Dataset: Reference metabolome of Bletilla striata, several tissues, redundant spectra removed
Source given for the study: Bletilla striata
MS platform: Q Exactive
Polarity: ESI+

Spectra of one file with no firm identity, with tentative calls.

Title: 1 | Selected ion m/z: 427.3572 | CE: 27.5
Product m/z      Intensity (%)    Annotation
55.055           10               C4H7+
69.071           17               C5H9+
81.071           10               C6H9+
83.086           15               C6H11+
95.086           9                C7H11+
137.096          9                C9H13O+
149.096          8                C10H13O+
165.091          100              C10H13O2+
205.122          10               C13H17O2+
427.358          9                C29H47O2+ (precursor)
Result: Ion C29H47O2+, likely [M+H]+ of C29H46O2; structure open. Likely class: Prenol lipids.
Possible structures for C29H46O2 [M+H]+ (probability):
  CC(C)=CCCC(C)=CCCC(C)CCCC1(C)CCc2c(C)c(O)c(C)c(C)c2O1, p=0.49
  not listed, p=0.51

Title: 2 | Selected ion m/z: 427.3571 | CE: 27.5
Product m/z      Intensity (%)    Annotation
55.055           11               C4H7+
69.071           21               C5H9+
81.071           11               C6H9+
83.086           13               C6H11+
95.086           9                C7H11+
137.096          9                C9H13O+
149.096          11               C10H13O+
165.091          100              C10H13O2+
205.123          11               C13H17O2+
427.355          10               C29H47O2+ (precursor)
Result: Ion C29H47O2+, likely [M+H]+ of C29H46O2; structure open. Likely class: Prenol lipids.
Possible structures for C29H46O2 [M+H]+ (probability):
  CC(C)=CCCC(C)=CCCC(C)CCCC1(C)CCc2c(C)c(O)c(C)c(C)c2O1, p=0.49
  not listed, p=0.51

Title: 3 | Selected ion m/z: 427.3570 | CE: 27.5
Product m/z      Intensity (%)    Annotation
55.055           9                C4H7+
69.071           15               C5H9+
81.071           8                C6H9+
83.086           10               C6H11+
95.086           8                C7H11+
109.102          9                C8H13+
137.096          10               C9H13O+
165.091          100              C10H13O2+
205.122          12               C13H17O2+
427.354          8                C29H47O2+ (precursor)
Result: Ion C29H47O2+, likely [M+H]+ of C29H46O2; structure open. Likely class: Prenol lipids.
Possible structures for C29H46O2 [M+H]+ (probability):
  CC(C)=CCCC(C)=CCCC(C)CCCC1(C)CCc2c(C)c(O)c(C)c(C)c2O1, p=0.49
  not listed, p=0.51

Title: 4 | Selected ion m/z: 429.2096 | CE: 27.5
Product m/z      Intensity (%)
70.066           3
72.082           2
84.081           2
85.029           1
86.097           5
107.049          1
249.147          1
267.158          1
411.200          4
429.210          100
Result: Neutral losses: H2O to 411.200, C6H10O5 to 267.158, C6H12O6 to 249.147. Fragments with one fitting formula: 107.049 C7H7O+, 86.097 C5H12N+, 85.029 C4H5O2+, 84.081 C5H10N+. Possible markers: 86.097 (leucine or isoleucine immonium), 84.081 (lysine or pipecolate immonium). No confident formula. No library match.

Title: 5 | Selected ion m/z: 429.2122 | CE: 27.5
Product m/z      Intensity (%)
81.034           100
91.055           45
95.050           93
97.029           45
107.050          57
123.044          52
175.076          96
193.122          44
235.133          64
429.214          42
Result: Fragments with one fitting formula: 123.044 C7H7O2+, 107.050 C7H7O+, 97.029 C5H5O2+, 95.050 C6H7O+, 91.055 C7H7+, 81.034 C5H5O+. Possible markers: 91.055 (benzyl or tropylium). No confident formula. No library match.

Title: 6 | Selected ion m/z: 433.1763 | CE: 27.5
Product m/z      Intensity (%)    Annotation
107.050          100              C7H7O+
130.065          30               C9H8N+
157.076          17               C10H9N2+
158.060          22               C10H8NO+
175.087          38               C10H11N2O+
185.117          15               C10H17O3+
203.082          25               C11H11N2O2+
221.092          55               C11H13N2O3+
271.096          14               C16H15O4+
327.134          19               C18H19N2O4+
Result: Ion C25H25N2O5+, likely [M+H]+ of C25H24N2O5; structure open.

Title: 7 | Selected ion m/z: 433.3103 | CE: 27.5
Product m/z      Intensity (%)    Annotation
55.055           30               C4H7+
59.050           56               C3H7O+
85.065           100              C5H9O+
91.055           43               C7H7+
93.070           31               C7H9+
105.070          40               C8H9+
119.086          62               C9H11+
125.096          26               C8H13O+
145.101          28               C11H13+
151.112          28               C10H15O+
Result: Ion formula probably C30H41O2+. Likely class: Prenol lipids.
Possible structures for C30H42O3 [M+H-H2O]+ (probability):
  CC(C=CC=C(C)C=CC1=C(C)CC(O)CC1(C)C)=CC=CC=C(C)C=CC(=O)C(C)(C)O, p=0.06
  CC(C=CC=C(C)C=CC12OC1(C)CC(O)CC2(C)C)=CC=CC=C(C)C=CC=C(C)CO (in silico), p=0.05
  not listed, p=0.89

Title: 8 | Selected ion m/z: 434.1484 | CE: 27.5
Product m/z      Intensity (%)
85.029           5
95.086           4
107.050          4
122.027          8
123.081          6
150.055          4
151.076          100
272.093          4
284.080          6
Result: Ranked ion formulas (unconfirmed): C18H28NO9S+ 0.81. Assuming C18H28NO9S+: assigned ions: 284.080 C9H18NO7S+, 151.076 C9H11O2+, 123.081 C8H11O+, 85.029 C4H5O2+. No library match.

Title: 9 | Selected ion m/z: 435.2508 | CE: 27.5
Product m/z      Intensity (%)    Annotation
55.055           18               C4H7+
67.055           49               C5H7+
69.071           20               C5H9+
79.055           17               C6H7+
81.071           50               C6H9+
95.086           42               C7H11+
98.985           68               H4O4P+
109.102          17               C8H13+
263.237          17               C18H31O+
337.274          100              C21H37O3+ (loss of H3PO4)
Result: Tentatively the lipid LPA 18:2 (C21H39O7P, [M+H]+).

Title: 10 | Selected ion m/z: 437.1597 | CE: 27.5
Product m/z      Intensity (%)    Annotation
57.071           20               C4H9+
85.066           54               C5H9O+
122.036          9
137.060          100              C8H9O2+
145.086          51               C7H13O3+
257.079          13
271.097          19               C16H15O4+
407.150          14               C24H23O6+ (loss of CH2O)
419.148          20
437.160          19               C25H25O7+ (precursor)
Result: [M+H]+ of C25H24O7; a weak lead is Gnetofuran A, COc1cc(C2Oc3c(OC)cc(C=Cc4cc(O)cc(O)c4)cc3C2CO)ccc1O or something close to it.
Possible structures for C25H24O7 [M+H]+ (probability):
  Gnetofuran A, COc1cc(C2Oc3c(OC)cc(C=Cc4cc(O)cc(O)c4)cc3C2CO)ccc1O, p=0.31
  not listed, p=0.69

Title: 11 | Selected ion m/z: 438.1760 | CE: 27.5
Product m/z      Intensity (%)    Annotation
107.050          100              C7H7O+
108.081          60               C7H10N+
124.076          9                C7H10NO+
134.060          6                C8H8NO+
136.076          10               C8H10NO+
152.071          42               C8H10NO2+
170.081          5                C8H12NO3+
314.123          22               C14H20NO7+
332.134          84
438.176          8                C21H28NO9+ (precursor)
Result: Ion formula probably C21H28NO9+.

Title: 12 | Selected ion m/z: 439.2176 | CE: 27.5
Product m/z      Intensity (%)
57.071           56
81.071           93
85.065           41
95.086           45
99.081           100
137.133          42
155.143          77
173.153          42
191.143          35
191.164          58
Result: Fragments with one fitting formula: 155.143 C10H19O+, 137.133 C10H17+, 99.081 C6H11O+, 95.086 C7H11+, 85.065 C5H9O+, 81.071 C6H9+. No confident formula. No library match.

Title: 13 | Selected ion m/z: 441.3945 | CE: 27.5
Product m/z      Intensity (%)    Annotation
55.055           54               C4H7+
57.071           54               C4H9+
67.055           27               C5H7+
69.071           66               C5H9+
71.086           37               C5H11+
81.071           39               C6H9+
83.086           41               C6H11+
95.086           41               C7H11+
97.102           31               C7H13+
441.395          100              C27H53O4+ (precursor)
Result: Tentatively the lipid MG 24:1 (C27H52O4, [M+H]+).

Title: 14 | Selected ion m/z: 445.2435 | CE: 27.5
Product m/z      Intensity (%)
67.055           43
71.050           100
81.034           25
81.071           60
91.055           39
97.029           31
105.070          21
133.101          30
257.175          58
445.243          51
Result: Fragments with one fitting formula: 133.101 C10H13+, 105.070 C8H9+, 97.029 C5H5O2+, 91.055 C7H7+, 81.071 C6H9+, 81.034 C5H5O+. Possible markers: 91.055 (benzyl or tropylium). No confident formula. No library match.

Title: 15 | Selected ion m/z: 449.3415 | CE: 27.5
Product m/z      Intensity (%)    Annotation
55.055           7                C4H7+
57.071           10               C4H9+
69.071           13               C5H9+
71.086           7                C5H11+
83.086           9                C6H11+
97.102           7                C7H13+
187.076          48               C12H11O2+
211.076          16               C14H11O2+
225.091          100              C15H13O2+
449.341          37               C31H45O2+ (precursor)
Result: Ion formula probably C31H45O2+.
Possible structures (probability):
  CC(=CCC1=C(C)C(=O)c2ccccc2C1=O)CCC=C(C)CCCC(C)CCCC(C)C as [M+H]+, p=0.21
  CC1=C(C=CC(C)(O)CCCC(C)CCCC(C)CCCC(C)C)C(=O)c2ccccc2C1=O as [M+H-H2O]+, p=0.07
  not listed, p=0.72

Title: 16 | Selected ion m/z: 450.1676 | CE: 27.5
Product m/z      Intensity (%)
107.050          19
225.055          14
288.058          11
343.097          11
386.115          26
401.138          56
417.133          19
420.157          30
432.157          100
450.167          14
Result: Fragments with one fitting formula: 107.050 C7H7O+. No confident formula. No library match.

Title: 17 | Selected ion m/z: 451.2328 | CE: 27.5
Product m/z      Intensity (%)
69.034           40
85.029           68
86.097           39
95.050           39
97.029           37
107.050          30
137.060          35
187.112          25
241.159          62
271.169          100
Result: Neutral losses: C6H12O6 to 271.169. Fragments with one fitting formula: 107.050 C7H7O+, 97.029 C5H5O2+, 95.050 C6H7O+, 86.097 C5H12N+, 85.029 C4H5O2+. Possible markers: 86.097 (leucine or isoleucine immonium). No confident formula. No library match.

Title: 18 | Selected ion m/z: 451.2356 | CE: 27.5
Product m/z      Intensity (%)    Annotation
72.082           50               C4H10N+
107.050          5                C7H7O+
120.081          100              C8H10N+
146.060          16               C9H8NO+
159.092          7                C10H11N2+
188.071          37               C11H10NO2+
205.097          19               C11H13N2O2+
219.149          37               C13H19N2O+
247.144          14               C14H19N2O2+
352.166          6                C20H22N3O3+ (loss of C5H9NO)
Result: [M+H]+ of C25H30N4O4; a weak lead is CC(C)C(N)C(=O)NC(Cc1ccccc1)C(=O)NC(Cc1c[nH]c2ccccc12)C(=O)O or something close to it.
Possible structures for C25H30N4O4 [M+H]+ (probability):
  CC(C)C(N)C(=O)NC(Cc1ccccc1)C(=O)NC(Cc1c[nH]c2ccccc12)C(=O)O, p=0.63
  CC(C)C(NC(=O)C(N)Cc1ccccc1)C(=O)NC(Cc1c[nH]c2ccccc12)C(=O)O, p=0.13
  not listed, p=0.24

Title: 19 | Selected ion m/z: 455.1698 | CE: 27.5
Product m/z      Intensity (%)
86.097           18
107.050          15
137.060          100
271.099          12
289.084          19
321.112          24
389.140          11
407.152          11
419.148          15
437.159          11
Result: Fragments with one fitting formula: 107.050 C7H7O+, 86.097 C5H12N+. Possible markers: 86.097 (leucine or isoleucine immonium). No confident formula. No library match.

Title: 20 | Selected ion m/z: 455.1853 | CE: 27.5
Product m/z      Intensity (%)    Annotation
91.055           3
107.050          100              C7H7O+
119.050          3
133.065          7                C9H9O+
191.143          3
213.091          6                C14H13O2+
243.102          5                C15H15O3+
255.102          7                C16H15O3+
349.143          10               C22H21O4+
361.144          5                C23H21O4+ (loss of C6H6O)
Result: Ion C29H27O5+, likely [M+H]+ of C29H26O5; structure open.

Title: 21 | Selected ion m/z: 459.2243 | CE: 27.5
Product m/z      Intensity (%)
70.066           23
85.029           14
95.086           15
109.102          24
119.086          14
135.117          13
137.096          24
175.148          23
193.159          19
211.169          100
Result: Fragments with one fitting formula: 137.096 C9H13O+, 135.117 C10H15+, 119.086 C9H11+, 109.102 C8H13+, 95.086 C7H11+, 85.029 C4H5O2+. Ranked ion formulas (unconfirmed): C23H31N4O6+ 0.22. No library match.

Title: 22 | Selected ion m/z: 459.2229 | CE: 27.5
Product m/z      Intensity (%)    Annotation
81.071           22               C6H9+
95.086           33               C7H11+
107.086          20               C8H11+
109.102          85               C8H13+
119.086          39               C9H11+
133.101          21               C10H13+
135.117          100              C10H15+
175.148          41               C13H19+
193.159          58               C13H21O+
211.169          60               C13H23O2+
Result: [M+H]+ of C22H34O10; a weak lead is CC1=CC(=O)CC(C)(C)C1CCC(C)OC1OC(COC(=O)CC(=O)O)C(O)C(O)C1O or something close to it. Likely class: Fatty Acyls.
Possible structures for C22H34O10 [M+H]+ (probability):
  CC1=CC(=O)CC(C)(C)C1CCC(C)OC1OC(COC(=O)CC(=O)O)C(O)C(O)C1O, p=0.67
  not listed, p=0.33

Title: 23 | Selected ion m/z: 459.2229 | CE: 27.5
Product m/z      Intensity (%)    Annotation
81.071           22               C6H9+
95.086           33               C7H11+
107.086          20               C8H11+
109.102          85               C8H13+
119.086          39               C9H11+
133.101          21               C10H13+
135.117          100              C10H15+
175.148          41               C13H19+
193.159          58               C13H21O+
211.169          60               C13H23O2+
Result: [M+H]+ of C22H34O10; a weak lead is CC1=CC(=O)CC(C)(C)C1CCC(C)OC1OC(COC(=O)CC(=O)O)C(O)C(O)C1O or something close to it. Likely class: Fatty Acyls.
Possible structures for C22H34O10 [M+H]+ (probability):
  CC1=CC(=O)CC(C)(C)C1CCC(C)OC1OC(COC(=O)CC(=O)O)C(O)C(O)C1O, p=0.67
  not listed, p=0.33

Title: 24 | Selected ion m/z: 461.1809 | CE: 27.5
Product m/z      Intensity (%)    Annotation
55.055           29               C4H7+
67.055           37               C5H7+
79.055           38               C6H7+
81.071           59               C6H9+
91.055           46               C7H7+
93.070           46               C7H9+
95.086           40               C7H11+
105.070          40               C8H9+
107.050          100              C7H7O+
165.092          27               C10H13O2+
Result: Ion formula probably C24H29O9+.

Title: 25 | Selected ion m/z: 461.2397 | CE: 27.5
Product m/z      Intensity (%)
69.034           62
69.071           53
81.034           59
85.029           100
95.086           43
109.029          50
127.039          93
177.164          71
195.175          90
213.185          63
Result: Fragments with one fitting formula: 127.039 C6H7O3+, 109.029 C6H5O2+, 95.086 C7H11+, 85.029 C4H5O2+, 81.034 C5H5O+. Ranked ion formulas (unconfirmed): C23H33N4O6+ 0.26. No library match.

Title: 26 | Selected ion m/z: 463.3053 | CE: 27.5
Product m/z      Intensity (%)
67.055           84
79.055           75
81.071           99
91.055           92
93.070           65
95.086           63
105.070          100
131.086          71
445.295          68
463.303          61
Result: Fragments with one fitting formula: 131.086 C10H11+, 105.070 C8H9+, 95.086 C7H11+, 93.070 C7H9+, 91.055 C7H7+, 81.071 C6H9+, 79.055 C6H7+. Possible markers: 91.055 (benzyl or tropylium). No confident formula. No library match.

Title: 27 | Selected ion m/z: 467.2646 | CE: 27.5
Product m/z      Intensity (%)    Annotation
67.055           36               C5H7+
81.071           43               C6H9+
85.029           31               C4H5O2+
93.070           24               C7H9+
107.049          29               C7H7O+
109.102          47               C8H13+
191.143          56               C13H19O+
207.138          25
270.178          72
287.201          100              C19H27O2+
Result: Ion formula probably C25H39O8+.

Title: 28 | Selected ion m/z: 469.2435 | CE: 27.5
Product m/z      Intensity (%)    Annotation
69.034           59               C4H5O+
85.029           100              C4H5O2+
93.070           43               C7H9+
95.086           59               C7H11+
107.086          49               C8H11+
121.101          84               C9H13+
215.107          60               C14H15O2+
253.159          51               C18H21O+
271.169          80               C18H23O2+
289.180          79               C18H25O3+
Result: Ion C24H37O9+, likely [M+H]+ of C24H36O9; structure open.

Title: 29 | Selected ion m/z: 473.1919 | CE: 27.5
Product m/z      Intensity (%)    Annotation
107.050          100              C7H7O+
130.065          28               C9H8N+
146.060          5                C9H8NO+
188.071          9                C11H10NO2+
205.097          7                C11H13N2O2+
234.091          5                C16H12NO+
294.112          10
311.139          7
456.165          8                C24H26NO8+ (loss of NH3)
473.192          5                C24H29N2O8+ (precursor)
Result: Ion formula probably C24H29N2O8+.

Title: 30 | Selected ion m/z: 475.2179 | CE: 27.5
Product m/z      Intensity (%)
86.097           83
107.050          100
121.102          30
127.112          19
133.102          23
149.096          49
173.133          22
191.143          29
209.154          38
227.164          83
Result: Fragments with one fitting formula: 173.133 C13H17+, 149.096 C10H13O+, 133.102 C10H13+, 127.112 C8H15O+, 121.102 C9H13+, 107.050 C7H7O+, 86.097 C5H12N+. Possible markers: 86.097 (leucine or isoleucine immonium). No confident formula. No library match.
